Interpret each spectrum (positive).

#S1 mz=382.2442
Very strong (>60%) | 110.071 [C5H8N3+]
Strong (25-60%) | 178.134 [C10H16N3+]; 223.154
Medium (5-25%) | 179.136; 251.149; 346.222
Weak (<5%) | 83.063; 84.081; 93.047; 95.060; 103.055; 111.076; 113.073; 120.080; 124.076; 132.108; 136.078; 137.057; 139.982; 151.121; 157.098; 159.061; 173.134; 185.100; 201.122; 206.127; 207.128; 224.162; 225.174; 234.118; 240.017; 253.096; 287.178; 289.073; 293.126; 382.243 [C18H32N5O4+ (precursor)]
Call: Ion C18H32N5O4+, likely [M+H]+ of C18H31N5O4; structure open. A better scan would help confirm this. RT = 2.1 min.
Candidates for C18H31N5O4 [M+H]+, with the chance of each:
CC(C)CC(NC(=O)C(CC(C)C)NC(=O)C(N)Cc1cnc[nH]1)C(=O)O (0.14)
CCC(C)C(NC(=O)C(NC(=O)C(N)Cc1cnc[nH]1)C(C)CC)C(=O)O (0.13)
CCC(C)C(NC(=O)C(N)Cc1cnc[nH]1)C(=O)NC(CC(C)C)C(=O)O (0.10)
CCC(C)C(NC(=O)C(CC(C)C)NC(=O)C(N)Cc1cnc[nH]1)C(=O)O (0.08)
CCC(C)C(NC(=O)C(Cc1cnc[nH]1)NC(=O)C(N)CC(C)C)C(=O)O (0.07)
something else (0.48)

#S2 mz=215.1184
Very strong (>60%) | 215.118 [C13H15N2O+ (precursor)]
Strong (25-60%) | 174.078 [C10H10N2O+•]
Medium (5-25%) | 134.060 [C8H8NO+ loss of C5H7N]; 173.070 [C10H9N2O+ loss of C3H6]
Weak (<5%) | 106.062; 106.077; 107.048; 107.098; 119.052; 119.071; 132.049; 133.051; 133.124; 135.039; 135.056; 140.051; 146.061; 148.074; 152.103; 154.059; 157.046; 158.092; 158.969; 159.090; 161.078; 162.076; 167.073; 169.090; 175.084; 185.111; 186.077; 187.085; 188.107 [C12H14NO+ loss of HCN]; 188.133; 199.071; 199.089
Call: Tentative composition C13H15N2O+. A better scan would help confirm this. RT = 2.1 min

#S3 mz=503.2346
Very strong (>60%) | 215.102 [C9H15N2O4+]
Strong (25-60%) | 243.097 [C10H15N2O5+]
Medium (5-25%) | 128.071 [C6H10NO2+]; 132.103; 153.068; 197.094; 197.128 [C10H17N2O2+]; 216.105; 243.134 [C11H19N2O4+]; 372.140 [C15H22N3O8+]
Weak (<5%) | 110.060; 130.070; 131.084; 144.064; 171.080; 179.083; 185.090; 187.106; 213.091; 231.094; 239.104; 244.095; 244.139; 257.109; 285.116; 296.130; 308.133; 336.125; 373.145; 467.216; 485.230; 503.235 [C21H35N4O10+ (precursor)]
Call: Ion C21H35N4O10+, likely [M+H]+ of C21H34N4O10; structure open. RT = 2.1 min

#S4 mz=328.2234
Very strong (>60%) | 120.081 [C8H10N+]
Strong (25-60%) | 114.091 [C6H12NO+]; 116.071 [C5H10NO2+]; 185.164 [C10H21N2O+]; 196.131; 213.159 [C11H21N2O2+]
Medium (5-25%) | 93.068; 110.072 [C5H8N3+]; 115.060; 119.067; 120.016; 120.052; 120.106; 121.084; 122.083; 124.111 [C8H14N+]; 126.092 [C7H12NO+]; 136.076 [C8H10NO+]; 151.091; 152.138; 168.136; 173.125; 176.097; 183.150 [C10H19N2O+]; 187.141; 191.083; 197.134; 215.138; 222.089; 223.109; 229.151; 242.070; 267.083; 282.166; 284.203; 315.955
Call: Ion C16H30N3O4+, likely [M+H]+ of C16H29N3O4; structure open. A better scan would help confirm this. RT = 2.2 min.
Candidates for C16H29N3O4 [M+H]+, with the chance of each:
Ile-Val-Pro, CCC(C)C(N)C(=O)NC(C(=O)N1CCCC1C(=O)O)C(C)C (0.14)
Val-Ile-Pro, CCC(C)C(NC(=O)C(N)C(C)C)C(=O)N1CCCC1C(=O)O (0.12)
Val-Leu-Pro, CC(C)CC(NC(=O)C(N)C(C)C)C(=O)N1CCCC1C(=O)O (0.11)
Leu-Val-Pro, CC(C)CC(N)C(=O)NC(C(=O)N1CCCC1C(=O)O)C(C)C (0.06)
something else (0.57)

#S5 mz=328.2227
Very strong (>60%) | 114.092 [C6H12NO+]; 116.071 [C5H10NO2+]
Strong (25-60%) | 168.138 [C10H18NO+]; 185.161; 196.133 [C11H18NO2+]
Medium (5-25%) | 110.073; 111.087; 113.039 [C9H5+]; 113.103; 115.095; 116.107 [C6H14NO+]; 120.080 [C8H10N+]; 124.076 [C7H10NO+]; 141.103 [C7H13N2O+]; 142.126; 149.059 [C7H7N3O+•]; 153.139 [C9H17N2+]; 160.075; 166.072; 168.048; 169.061 [C7H9N2O3+]; 171.975; 176.090; 179.090; 180.063; 183.146; 186.127; 204.034; 211.142; 213.122; 213.158; 215.134; 226.073; 229.153; 256.128 [C11H18N3O4+ loss of C5H12]; 281.149
Call: Ion C16H30N3O4+, likely [M+H]+ of C16H29N3O4; structure open. RT = 2.2 min.
Candidates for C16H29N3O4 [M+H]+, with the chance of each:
Ile-Val-Pro, CCC(C)C(N)C(=O)NC(C(=O)N1CCCC1C(=O)O)C(C)C (0.17)
Val-Ile-Pro, CCC(C)C(NC(=O)C(N)C(C)C)C(=O)N1CCCC1C(=O)O (0.14)
Val-Leu-Pro, CC(C)CC(NC(=O)C(N)C(C)C)C(=O)N1CCCC1C(=O)O (0.13)
Leu-Val-Pro, CC(C)CC(N)C(=O)NC(C(=O)N1CCCC1C(=O)O)C(C)C (0.07)
something else (0.49)

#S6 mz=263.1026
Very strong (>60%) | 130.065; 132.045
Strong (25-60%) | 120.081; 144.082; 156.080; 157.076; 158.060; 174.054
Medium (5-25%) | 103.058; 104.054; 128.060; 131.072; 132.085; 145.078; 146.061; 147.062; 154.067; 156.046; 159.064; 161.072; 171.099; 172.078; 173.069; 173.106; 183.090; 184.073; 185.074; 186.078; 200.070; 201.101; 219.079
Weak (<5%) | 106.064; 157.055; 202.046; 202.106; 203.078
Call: Formula candidates: C13H15N2O4+, score 0.80. If right, neutral C13H14N2O4, [M+H]+. If C13H15N2O4+: fragment formulas: 201.101 C12H13N2O+, 200.070 C12H10NO2+, 174.054 C10H8NO2+, 158.060 C10H8NO+, 157.076 C10H9N2+, 146.061 C9H8NO+, 144.082 C10H10N+, 132.045 C8H6NO+, 130.065 C9H8N+, 120.081 C8H10N+. RT = 2.2 min

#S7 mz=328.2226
Very strong (>60%) | 114.092 [C6H12NO+]; 116.070 [C5H10NO2+]
Strong (25-60%) | 168.138 [C10H18NO+]; 185.166 [C10H21N2O+]; 196.134
Medium (5-25%) | 83.053; 86.095; 96.082; 103.076 [C5H11O2+]; 109.073; 110.071 [C5H8N3+]; 115.102; 120.082; 123.091 [C7H11N2+]; 126.127 [C8H16N+]; 141.102 [C7H13N2O+]; 146.058; 153.120; 156.077 [C6H10N3O2+]; 167.115; 167.154 [C10H19N2+]; 183.149 [C10H19N2O+]; 186.168; 197.131; 205.055; 210.082; 213.154; 214.169; 215.137; 216.144; 218.062; 269.133; 281.091
Weak (<5%) | 131.101; 173.122; 224.089
Call: Ion C16H30N3O4+, likely [M+H]+ of C16H29N3O4; structure open. RT = 2.3 min.
Candidates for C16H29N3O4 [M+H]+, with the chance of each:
Ile-Val-Pro, CCC(C)C(N)C(=O)NC(C(=O)N1CCCC1C(=O)O)C(C)C (0.21)
Leu-Val-Pro, CC(C)CC(N)C(=O)NC(C(=O)N1CCCC1C(=O)O)C(C)C (0.14)
Val-Ile-Pro, CCC(C)C(NC(=O)C(N)C(C)C)C(=O)N1CCCC1C(=O)O (0.11)
Val-Leu-Pro, CC(C)CC(NC(=O)C(N)C(C)C)C(=O)N1CCCC1C(=O)O (0.11)
something else (0.43)

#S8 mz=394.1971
Very strong (>60%) | 120.081 [C8H10N+]
Medium (5-25%) | 86.097 [C5H12N+]; 121.085; 136.089; 146.094; 200.073; 233.163; 281.110; 282.112
Weak (<5%) | 91.053; 95.060 [C5H7N2+]; 110.074; 112.043; 116.070; 123.078; 139.052; 158.095; 161.092; 164.052; 164.079; 176.068; 185.064; 187.145 [C9H19N2O2+]; 201.123; 227.084; 241.099; 242.108; 245.111; 246.109 [C9H16N3O5+]; 248.150; 249.173; 252.094; 261.043; 261.126; 307.129; 333.157
Call: Ion C19H28N3O6+, likely [M+H]+ of C19H27N3O6; structure open. A better scan would help confirm this. RT = 2.3 min.
Candidates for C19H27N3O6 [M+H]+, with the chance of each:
Leu-Phe-Asp, CC(C)CC(N)C(=O)NC(Cc1ccccc1)C(=O)NC(CC(=O)O)C(=O)O (0.12)
Phe-Leu-Asp, CC(C)CC(NC(=O)C(N)Cc1ccccc1)C(=O)NC(CC(=O)O)C(=O)O (0.09)
Phe-Ile-Asp, CCC(C)C(NC(=O)C(N)Cc1ccccc1)C(=O)NC(CC(=O)O)C(=O)O (0.09)
Phe-Asp-Leu, CC(C)CC(NC(=O)C(CC(=O)O)NC(=O)C(N)Cc1ccccc1)C(=O)O (0.06)
Phe-Asp-Ile, CCC(C)C(NC(=O)C(CC(=O)O)NC(=O)C(N)Cc1ccccc1)C(=O)O (0.05)
something else (0.59)

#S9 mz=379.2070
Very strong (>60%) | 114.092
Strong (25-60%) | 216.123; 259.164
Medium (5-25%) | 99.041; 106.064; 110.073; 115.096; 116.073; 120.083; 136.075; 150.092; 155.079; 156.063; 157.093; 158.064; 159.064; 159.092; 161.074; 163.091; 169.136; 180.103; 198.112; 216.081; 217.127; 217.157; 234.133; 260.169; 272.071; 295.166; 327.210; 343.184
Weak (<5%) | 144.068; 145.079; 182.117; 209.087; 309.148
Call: By mass alone: 159.092 C10H11N2+, 150.092 C9H12NO+, 114.092 C6H12NO+. RT = 2.4 min

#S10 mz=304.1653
Very strong (>60%) | 159.092 [C10H11N2+]
Strong (25-60%) | 132.081 [C9H10N+]; 144.081 [C10H10N+]; 170.060 [C11H8NO+]
Medium (5-25%) | 117.057; 130.065 [C9H8N+]; 142.066 [C10H8N+]; 143.071; 146.060 [C9H8NO+]; 160.080; 160.093; 188.070 [C11H10NO2+]; 287.137
Weak (<5%) | 98.062; 115.052; 116.068; 118.066; 131.069; 133.085; 145.083; 158.058; 171.066; 259.141
Call: Tentatively tryptophylvaline, CC(C)C(NC(=O)C(N)Cc1c[nH]c2ccccc12)C(=O)O or a related isomer (C16H21N3O3, [M+H]+). Class: Carboxylic acids and derivatives. RT = 2.4 min.
Candidates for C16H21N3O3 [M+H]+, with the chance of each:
tryptophylvaline, CC(C)C(NC(=O)C(N)Cc1c[nH]c2ccccc12)C(=O)O (0.51)
something else (0.49)

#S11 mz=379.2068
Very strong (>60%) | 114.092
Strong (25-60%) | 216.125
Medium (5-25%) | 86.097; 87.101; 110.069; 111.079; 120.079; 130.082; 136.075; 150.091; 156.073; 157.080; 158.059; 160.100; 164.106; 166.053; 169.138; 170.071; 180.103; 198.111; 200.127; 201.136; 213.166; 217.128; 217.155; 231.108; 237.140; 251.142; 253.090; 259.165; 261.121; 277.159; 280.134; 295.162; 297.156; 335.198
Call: By mass alone: 170.071 C10H8N3+, 114.092 C6H12NO+, 86.097 C5H12N+. RT = 2.4 min

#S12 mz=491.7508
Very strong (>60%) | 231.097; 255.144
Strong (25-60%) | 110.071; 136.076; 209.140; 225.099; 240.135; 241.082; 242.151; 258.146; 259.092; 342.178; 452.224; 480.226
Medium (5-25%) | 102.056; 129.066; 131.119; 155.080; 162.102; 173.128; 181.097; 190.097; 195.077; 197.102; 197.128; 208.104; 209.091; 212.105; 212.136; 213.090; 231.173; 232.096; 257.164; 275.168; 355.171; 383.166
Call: By mass alone: 162.102 C9H12N3+, 136.076 C8H10NO+, 129.066 C5H9N2O2+, 110.071 C5H8N3+. RT = 2.5 min

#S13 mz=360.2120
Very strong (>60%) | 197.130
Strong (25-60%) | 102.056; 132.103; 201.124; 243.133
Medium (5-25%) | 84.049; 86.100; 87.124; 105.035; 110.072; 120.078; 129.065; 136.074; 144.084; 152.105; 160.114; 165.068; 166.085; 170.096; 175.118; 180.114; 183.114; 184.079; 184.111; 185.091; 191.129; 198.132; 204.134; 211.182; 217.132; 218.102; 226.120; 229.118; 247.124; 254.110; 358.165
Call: Tentative composition C16H30N3O6+. RT = 2.6 min

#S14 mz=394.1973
Very strong (>60%) | 120.081 [C8H10N+]
Medium (5-25%) | 95.063; 103.058; 116.071 [C5H10NO2+]; 136.077; 138.092 [C8H12NO+]; 158.085; 164.080; 194.082 [C10H12NO3+]; 208.062; 227.102 [C10H15N2O4+]; 233.164 [C14H21N2O+]; 234.169; 245.110; 246.121; 253.116; 281.116
Weak (<5%) | 84.047; 84.082; 86.099; 118.067; 124.092; 130.085; 134.048; 152.075; 179.050; 179.083; 187.074; 199.110; 213.120; 218.137; 226.131; 234.019; 238.092; 249.141; 263.105
Call: Tentative composition C19H28N3O6+. RT = 2.6 min.
Candidates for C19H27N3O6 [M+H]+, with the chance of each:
Leu-Phe-Asp, CC(C)CC(N)C(=O)NC(Cc1ccccc1)C(=O)NC(CC(=O)O)C(=O)O (0.23)
Phe-Leu-Asp, CC(C)CC(NC(=O)C(N)Cc1ccccc1)C(=O)NC(CC(=O)O)C(=O)O (0.06)
Ile-Phe-Asp, CCC(C)C(N)C(=O)NC(Cc1ccccc1)C(=O)NC(CC(=O)O)C(=O)O (0.05)
Phe-Ile-Asp, CCC(C)C(NC(=O)C(N)Cc1ccccc1)C(=O)NC(CC(=O)O)C(=O)O (0.04)
something else (0.62)

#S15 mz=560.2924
Very strong (>60%) | 227.139 [C11H19N2O3+]; 255.133 [C12H19N2O4+]
Strong (25-60%) | 128.071 [C6H10NO2+]; 173.128 [C8H17N2O2+]; 324.156 [C15H22N3O5+]; 342.165 [C15H24N3O6+]
Medium (5-25%) | 98.097 [C6H12N+]; 189.087 [C7H13N2O4+]; 199.144 [C10H19N2O2+]; 201.124 [C9H17N2O3+]; 215.101; 225.086 [C8H11N5O3+•]; 228.139; 243.096; 256.139; 325.160; 343.168; 437.242
Weak (<5%) | 110.060; 120.080; 129.075; 141.103; 154.052; 174.131; 197.090; 229.147; 310.174; 314.172 [C14H24N3O5+]; 328.185; 356.177; 409.245 [C20H33N4O5+]; 410.239; 427.256; 455.251; 542.289; 560.292 [C24H42N5O10+ (precursor)]
Call: Ion C24H42N5O10+, likely [M+H]+ of C24H41N5O10; structure open. RT = 2.6 min

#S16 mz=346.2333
Very strong (>60%) | 187.144 [C9H19N2O2+]
Medium (5-25%) | 98.097 [C6H12N+]; 101.069; 101.087; 110.075; 112.075 [C6H10NO+]; 120.085; 129.012; 130.053; 130.086 [C6H12NO2+]; 136.079; 142.124; 143.119; 145.072; 174.095; 188.147; 197.128 [C10H17N2O2+]; 199.140; 217.087; 225.112; 237.104; 247.078; 256.207; 282.140
Weak (<5%) | 109.103; 116.072; 117.056 [C5H9O3+]; 126.091 [C7H12NO+]; 132.080; 175.117; 181.035; 181.132; 198.078; 251.136; 304.170; 309.062
Call: Ion C16H32N3O5+, likely [M+H]+ of C16H31N3O5; structure open. A better scan would help confirm this. RT = 2.7 min.
Candidates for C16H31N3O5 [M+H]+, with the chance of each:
Thr-Leu-Leu, CC(C)CC(NC(=O)C(CC(C)C)NC(=O)C(N)C(C)O)C(=O)O (0.11)
Thr-Ile-Ile, CCC(C)C(NC(=O)C(NC(=O)C(N)C(C)O)C(C)CC)C(=O)O (0.10)
Thr-Leu-Ile, CCC(C)C(NC(=O)C(CC(C)C)NC(=O)C(N)C(C)O)C(=O)O (0.09)
Thr-Ile-Leu, CCC(C)C(NC(=O)C(N)C(C)O)C(=O)NC(CC(C)C)C(=O)O (0.07)
something else (0.63)

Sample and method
Organism or sample type: Mus musculus
Instrument: impact
Extract: methanol-water (1:1)
Method: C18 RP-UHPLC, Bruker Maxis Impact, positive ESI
Health: healthy
Material: caecum tissue
Project: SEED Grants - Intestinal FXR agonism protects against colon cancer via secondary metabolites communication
Keywords: SEED Grants, Mouse, GNPS, Metabolomics
